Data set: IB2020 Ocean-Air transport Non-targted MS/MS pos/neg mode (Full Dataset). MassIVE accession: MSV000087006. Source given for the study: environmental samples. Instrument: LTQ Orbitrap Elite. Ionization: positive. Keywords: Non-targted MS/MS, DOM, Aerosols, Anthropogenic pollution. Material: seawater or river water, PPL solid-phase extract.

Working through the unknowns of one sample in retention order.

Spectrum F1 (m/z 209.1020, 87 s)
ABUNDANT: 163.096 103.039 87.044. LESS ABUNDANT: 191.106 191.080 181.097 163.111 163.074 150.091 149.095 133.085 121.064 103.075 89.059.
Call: Losses from the precursor: CH2O2 to 163.096. Low-mass fragments fit 163.096 C7H15O4+, 103.039 C4H7O3+, 87.044 C4H7O2+. Ranked ion formulas (unconfirmed): C8H17O6+, score 0.91. Top candidate: [M+H]+ of C8H16O6. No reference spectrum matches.

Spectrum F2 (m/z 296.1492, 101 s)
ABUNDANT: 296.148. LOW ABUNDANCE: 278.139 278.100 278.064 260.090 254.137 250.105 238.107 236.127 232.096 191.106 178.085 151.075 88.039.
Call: Losses from the precursor: H2O to 278.139, C2H2O to 254.137, C2H4O2 to 236.127. Ion formula probably C15H22NO5+.

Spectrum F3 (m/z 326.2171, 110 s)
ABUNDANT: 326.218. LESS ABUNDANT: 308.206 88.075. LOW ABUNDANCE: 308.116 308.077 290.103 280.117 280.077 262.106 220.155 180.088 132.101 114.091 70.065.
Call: Losses from the precursor: H2O to 308.206. Low-mass fragments fit 132.101 C6H14NO2+, 88.075 C4H10NO+. Ranked ion formulas (unconfirmed): C14H32NO7+, score 0.94. Top candidate: [M+H]+ of C14H31NO7. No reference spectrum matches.

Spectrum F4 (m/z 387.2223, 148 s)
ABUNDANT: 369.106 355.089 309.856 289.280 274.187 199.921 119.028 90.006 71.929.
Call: Composition C16H35O10+; not identified further. A better scan would help confirm this.

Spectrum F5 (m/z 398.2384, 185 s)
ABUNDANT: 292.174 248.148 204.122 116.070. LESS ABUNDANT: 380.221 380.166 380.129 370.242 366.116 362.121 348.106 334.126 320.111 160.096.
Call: Losses from the precursor: CO to 370.242. Likely formula C17H35NO9 ([M+H]+, ion C17H36NO9+).
Structure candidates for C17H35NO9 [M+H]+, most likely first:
- 0.10 O=CN(CCOCCOCCOCCO)CCOCCOCCOCCO (in silico)
- 0.90 other

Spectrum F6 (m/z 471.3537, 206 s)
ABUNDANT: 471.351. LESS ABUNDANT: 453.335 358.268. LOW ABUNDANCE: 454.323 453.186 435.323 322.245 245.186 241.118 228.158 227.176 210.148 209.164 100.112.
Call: Composition C24H47N4O5+; not identified further. A better scan would help confirm this.

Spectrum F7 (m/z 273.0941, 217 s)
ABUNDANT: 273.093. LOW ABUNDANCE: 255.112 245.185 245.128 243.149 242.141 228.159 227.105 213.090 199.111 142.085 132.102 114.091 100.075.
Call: Ion formula probably C10H18NaO7+. Another ion of the same compound would help confirm this.

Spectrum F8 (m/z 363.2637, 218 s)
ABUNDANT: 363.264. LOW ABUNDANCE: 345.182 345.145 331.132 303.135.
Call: Ion formula probably C21H35N2O3+.

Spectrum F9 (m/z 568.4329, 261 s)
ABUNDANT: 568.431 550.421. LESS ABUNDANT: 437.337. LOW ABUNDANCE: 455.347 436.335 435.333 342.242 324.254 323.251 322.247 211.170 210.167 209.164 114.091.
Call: Losses from the precursor: H2O to 550.421. Ranked ion formulas (unconfirmed): C31H58N3O6+, score 0.16. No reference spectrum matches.

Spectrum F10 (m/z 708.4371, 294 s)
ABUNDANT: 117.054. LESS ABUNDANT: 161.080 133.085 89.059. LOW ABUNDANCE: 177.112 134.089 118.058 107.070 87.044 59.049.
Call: Fragment formulas: 161.080 C7H13O4+, 133.085 C6H13O3+, 117.054 C5H9O3+, 89.059 C4H9O2+. Likely formula C31H62O16 ([M+NH4]+, ion C31H66NO16+).
Structure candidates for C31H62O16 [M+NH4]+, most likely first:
- 0.07 CCOCCOCCOCCOCCOCCOCCOCCOCCOCCOCCOCCOCCOCCOCC(=O)OC (in silico)
- 0.06 CCOC(=O)CCOCCOCCOCCOCCOCCOCCOCCOCCOCCOCCOCCOCCOCCO (in silico)
- 0.03 OCCOCCOCCOCCOCCOCCOCCOCCOCCOCCOCCOCCOCCOCCOCC1CO1
- 0.84 other

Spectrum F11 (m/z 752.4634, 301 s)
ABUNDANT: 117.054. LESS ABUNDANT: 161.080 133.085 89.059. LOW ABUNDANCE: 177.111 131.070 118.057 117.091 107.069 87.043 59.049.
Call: Ion formula probably C33H70NO17+.

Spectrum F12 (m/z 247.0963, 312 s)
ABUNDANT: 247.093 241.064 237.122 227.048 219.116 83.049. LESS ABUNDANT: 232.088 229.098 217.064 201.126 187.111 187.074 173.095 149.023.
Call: Losses from the precursor: C2H4O2 to 187.074, C2H2O3 to 173.095. Ion formula probably C14H15O4+.

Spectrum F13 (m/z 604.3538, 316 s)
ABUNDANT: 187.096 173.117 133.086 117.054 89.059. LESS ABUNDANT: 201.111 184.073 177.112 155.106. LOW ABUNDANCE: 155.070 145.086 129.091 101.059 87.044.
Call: Ion formula probably C26H54NO14+.

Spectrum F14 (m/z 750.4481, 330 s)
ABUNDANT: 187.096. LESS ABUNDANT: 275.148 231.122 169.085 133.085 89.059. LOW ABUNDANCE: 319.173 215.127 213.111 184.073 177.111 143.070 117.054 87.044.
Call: Likely formula C33H64O17 ([M+NH4]+, ion C33H68NO17+).
Structure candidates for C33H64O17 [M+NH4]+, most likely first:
- 0.11 O=C(O)CCCCCC(=O)OCCOCCOCCOCCOCCOCCOCCOCCOCCOCCOCCOCCOCCO (in silico)
- 0.04 CC(OCCOCCOCCOCCOCCOCCOCCOCCOCCOCCOCCOCCOCCOCCO)=C(C)C(=O)O
- 0.85 other

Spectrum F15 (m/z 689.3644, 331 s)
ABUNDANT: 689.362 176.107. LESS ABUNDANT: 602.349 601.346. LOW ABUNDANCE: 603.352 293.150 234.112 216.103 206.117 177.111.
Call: Ranked ion formulas (unconfirmed): C36H53N2O11+, score 0.26. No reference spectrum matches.
